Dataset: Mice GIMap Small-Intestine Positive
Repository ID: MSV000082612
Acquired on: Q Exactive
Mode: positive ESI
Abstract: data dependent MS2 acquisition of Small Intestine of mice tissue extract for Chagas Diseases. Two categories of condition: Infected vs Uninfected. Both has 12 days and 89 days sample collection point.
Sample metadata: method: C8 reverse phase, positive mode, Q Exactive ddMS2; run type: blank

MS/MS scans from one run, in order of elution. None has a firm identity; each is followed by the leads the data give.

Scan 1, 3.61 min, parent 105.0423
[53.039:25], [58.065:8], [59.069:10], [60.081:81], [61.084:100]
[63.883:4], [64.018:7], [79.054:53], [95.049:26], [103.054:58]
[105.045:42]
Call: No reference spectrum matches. Formula: undetermined. Small ions: 53.039 C4H5+.

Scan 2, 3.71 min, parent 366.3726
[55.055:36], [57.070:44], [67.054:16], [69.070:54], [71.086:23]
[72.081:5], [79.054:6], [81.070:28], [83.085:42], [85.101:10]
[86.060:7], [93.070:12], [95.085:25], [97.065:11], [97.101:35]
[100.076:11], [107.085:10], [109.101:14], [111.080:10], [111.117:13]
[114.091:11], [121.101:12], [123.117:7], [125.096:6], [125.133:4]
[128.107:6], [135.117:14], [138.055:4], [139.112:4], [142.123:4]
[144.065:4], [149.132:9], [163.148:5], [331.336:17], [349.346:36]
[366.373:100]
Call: Ion C24H48NO+, likely [M+H]+ of C24H47NO; structure open. (p = 0.95).
Peak formulas, by exact mass: m/z 55.055 C4H7+; m/z 57.070 C4H9+; m/z 67.054 C5H7+; m/z 69.070 C5H9+; m/z 71.086 C5H11+; m/z 72.081 C4H10N+; m/z 79.054 C6H7+; m/z 81.070 C6H9+; m/z 83.085 C6H11+; m/z 85.101 C6H13+; m/z 86.060 C4H8NO+; m/z 93.070 C7H9+; m/z 95.085 C7H11+; m/z 97.065 C6H9O+; m/z 97.101 C7H13+; m/z 100.076 C5H10NO+; m/z 107.085 C8H11+; m/z 109.101 C8H13+; m/z 111.080 C7H11O+; m/z 111.117 C8H15+; m/z 114.091 C6H12NO+; m/z 121.101 C9H13+; m/z 123.117 C9H15+; m/z 125.096 C8H13O+; m/z 125.133 C9H17+; m/z 128.107 C7H14NO+; m/z 135.117 C10H15+; m/z 139.112 C9H15O+; m/z 142.123 C8H16NO+; m/z 149.132 C11H17+; m/z 163.148 C12H19+; m/z 331.336 C24H43+ (H2O + NH3 lost); m/z 349.346 C24H45O+ (NH3 lost); m/z 366.373 precursor

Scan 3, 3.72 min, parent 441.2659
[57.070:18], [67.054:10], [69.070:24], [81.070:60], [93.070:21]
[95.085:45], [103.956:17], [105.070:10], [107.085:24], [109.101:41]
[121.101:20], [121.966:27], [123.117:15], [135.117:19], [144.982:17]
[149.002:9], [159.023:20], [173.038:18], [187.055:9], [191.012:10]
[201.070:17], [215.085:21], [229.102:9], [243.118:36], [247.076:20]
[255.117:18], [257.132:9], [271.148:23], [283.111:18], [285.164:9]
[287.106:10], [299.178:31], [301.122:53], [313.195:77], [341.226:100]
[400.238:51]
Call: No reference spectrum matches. Formula: undetermined. Small ions: 135.117 C10H15+, 123.117 C9H15+, 121.101 C9H13+, 109.101 C8H13+, 107.085 C8H11+, 105.070 C8H9+, 95.085 C7H11+, 93.070 C7H9+, 81.070 C6H9+, 69.070 C5H9+, 67.054 C5H7+, 57.070 C4H9+.

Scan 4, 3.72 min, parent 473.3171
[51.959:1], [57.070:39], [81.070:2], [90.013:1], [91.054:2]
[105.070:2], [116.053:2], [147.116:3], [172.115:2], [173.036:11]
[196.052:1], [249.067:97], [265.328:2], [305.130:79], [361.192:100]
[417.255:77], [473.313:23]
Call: Ion C29H46O3P+, likely [M+H]+ of C29H45O3P; structure open. Class: Benzene and substituted derivatives. (p = 0.90).
Peak formulas, by exact mass: m/z 57.070 C4H9+; m/z 173.036 C7H10O3P+; m/z 249.067 C13H14O3P+; m/z 305.130 C17H22O3P+; m/z 361.192 C21H30O3P+; m/z 417.255 C25H38O3P+ (C4H8 lost); m/z 473.313 precursor
Ranked candidates for C29H45O3P [M+H]+: 0.25 CC(C)(C)c1ccc(OP(C)(=O)Oc2ccc(C(C)(C)C)cc2C(C)(C)C)c(C(C)(C)C)c1; 0.14 bis(2,4-ditert-butylphenyl) methyl phosphite, COP(Oc1ccc(C(C)(C)C)cc1C(C)(C)C)Oc1ccc(C(C)(C)C)cc1C(C)(C)C; 0.11 Cc1cc(C(C)(C)C)c(OP(O)Oc2ccc(C(C)(C)C)cc2C(C)(C)C)c(C(C)(C)C)c1; 0.50 other

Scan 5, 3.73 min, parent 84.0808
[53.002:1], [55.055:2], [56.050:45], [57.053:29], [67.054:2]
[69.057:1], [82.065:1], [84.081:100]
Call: Ion C5H10N+, likely [M+H]+ of C5H9N; structure open. (p = 0.75).
Peak formulas, by exact mass: m/z 55.055 C4H7+ (CH3N lost); m/z 56.050 C3H6N+ (C2H4 lost); m/z 67.054 C5H7+ (NH3 lost); m/z 84.081 precursor

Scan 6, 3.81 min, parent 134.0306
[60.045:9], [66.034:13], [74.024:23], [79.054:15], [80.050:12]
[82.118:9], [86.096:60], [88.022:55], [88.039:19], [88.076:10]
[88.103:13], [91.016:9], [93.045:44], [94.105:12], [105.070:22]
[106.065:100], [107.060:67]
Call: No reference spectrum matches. Formula: undetermined. Small ions: 88.039 C3H6NO2+, 74.024 C2H4NO2+, 66.034 C4H4N+.

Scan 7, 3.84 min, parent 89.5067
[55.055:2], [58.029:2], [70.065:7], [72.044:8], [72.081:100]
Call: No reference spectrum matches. Formula: undetermined.

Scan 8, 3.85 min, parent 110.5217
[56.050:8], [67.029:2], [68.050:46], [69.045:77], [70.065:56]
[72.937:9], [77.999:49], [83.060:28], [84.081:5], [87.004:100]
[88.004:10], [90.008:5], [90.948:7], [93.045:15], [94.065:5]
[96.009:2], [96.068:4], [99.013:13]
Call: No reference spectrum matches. Formula: undetermined.

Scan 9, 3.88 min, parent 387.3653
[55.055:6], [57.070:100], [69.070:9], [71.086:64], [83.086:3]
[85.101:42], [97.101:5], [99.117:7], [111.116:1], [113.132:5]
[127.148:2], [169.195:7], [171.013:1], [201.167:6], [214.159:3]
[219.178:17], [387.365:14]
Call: Ion C24H51OS+, likely [M+H]+ of C24H50OS; structure open. (p = 0.80).
Peak formulas, by exact mass: m/z 55.055 C4H7+; m/z 57.070 C4H9+; m/z 69.070 C5H9+; m/z 71.086 C5H11+; m/z 85.101 C6H13+; m/z 97.101 C7H13+; m/z 99.117 C7H15+; m/z 113.132 C8H17+; m/z 169.195 C12H25+; m/z 201.167 C12H25S+; m/z 219.178 C12H27OS+; m/z 387.365 precursor
Ranked candidates for C24H50OS [M+H]+: 0.49 1-dodecylsulfinyldodecane, CCCCCCCCCCCCS(=O)CCCCCCCCCCCC; 0.06 5-dodecan-5-ylsulfinyldodecane, CCCCCCCC(CCCC)S(=O)C(CCCC)CCCCCCC; 0.45 other

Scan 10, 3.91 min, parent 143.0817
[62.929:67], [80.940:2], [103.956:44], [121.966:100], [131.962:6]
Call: Best ion formula, uncertain: C6H11N2O2+. Much of the strong signal is not assigned to this ion.

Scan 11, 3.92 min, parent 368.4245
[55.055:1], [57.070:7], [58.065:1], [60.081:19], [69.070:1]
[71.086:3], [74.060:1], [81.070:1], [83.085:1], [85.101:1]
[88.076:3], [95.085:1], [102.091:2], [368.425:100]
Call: Likely docosyl(trimethyl)azanium, CCCCCCCCCCCCCCCCCCCCCC[N+](C)(C)C or a close isomer (C25H54N, [M]+). Class: Organonitrogen compounds. (p = 0.75).
Peak formulas, by exact mass: m/z 55.055 C4H7+; m/z 57.070 C4H9+; m/z 58.065 C3H8N+; m/z 60.081 C3H10N+; m/z 69.070 C5H9+; m/z 71.086 C5H11+; m/z 83.085 C6H11+; m/z 85.101 C6H13+; m/z 368.425 precursor
Ranked candidates for C25H54N [M]+: 0.75 docosyl(trimethyl)azanium, CCCCCCCCCCCCCCCCCCCCCC[N+](C)(C)C; 0.25 other

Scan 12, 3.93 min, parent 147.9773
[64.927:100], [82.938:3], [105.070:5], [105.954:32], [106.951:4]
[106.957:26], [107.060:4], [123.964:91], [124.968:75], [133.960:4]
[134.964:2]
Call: Likely inorganic or metal-containing ion. (p = 0.80)

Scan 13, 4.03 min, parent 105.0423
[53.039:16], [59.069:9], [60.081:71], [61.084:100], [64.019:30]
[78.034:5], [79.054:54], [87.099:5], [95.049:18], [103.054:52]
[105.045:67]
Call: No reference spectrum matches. Formula: undetermined. Small ions: 53.039 C4H5+.

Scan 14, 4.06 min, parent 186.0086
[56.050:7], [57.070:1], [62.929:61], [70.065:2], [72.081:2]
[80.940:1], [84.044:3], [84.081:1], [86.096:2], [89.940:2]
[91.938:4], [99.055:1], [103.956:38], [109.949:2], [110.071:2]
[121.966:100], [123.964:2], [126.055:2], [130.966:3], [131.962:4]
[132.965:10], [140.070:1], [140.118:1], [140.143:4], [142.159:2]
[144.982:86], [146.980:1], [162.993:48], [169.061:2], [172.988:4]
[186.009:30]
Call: Likely inorganic or metal-containing ion. (p = 0.80)

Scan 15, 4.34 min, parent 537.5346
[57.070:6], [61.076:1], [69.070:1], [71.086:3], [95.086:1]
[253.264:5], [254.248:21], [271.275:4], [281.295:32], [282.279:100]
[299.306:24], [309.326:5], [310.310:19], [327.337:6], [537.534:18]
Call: Tentatively N-[2-(hexadecanoylamino)ethyl]hexadecanamide, CCCCCCCCCCCCCCCC(=O)NCCNC(=O)CCCCCCCCCCCCCCC or a related isomer (C34H68N2O2, [M+H]+). (p = 0.57).
Peak formulas, by exact mass: m/z 57.070 C4H9+; m/z 253.264 C16H33N2+; m/z 254.248 C16H32NO+; m/z 271.275 C16H35N2O+; m/z 281.295 C18H37N2+; m/z 282.279 C18H36NO+; m/z 299.306 C18H39N2O+; m/z 309.326 C20H41N2+; m/z 310.310 C20H40NO+; m/z 327.337 C20H43N2O+; m/z 537.534 precursor
Ranked candidates for C34H68N2O2 [M+H]+: 0.57 N-[2-(hexadecanoylamino)ethyl]hexadecanamide, CCCCCCCCCCCCCCCC(=O)NCCNC(=O)CCCCCCCCCCCCCCC; 0.04 CCCCCCCCCCCCCCCCCC(=O)NCCNC(=O)CCCCCCCCCCCCC (in silico); 0.39 other
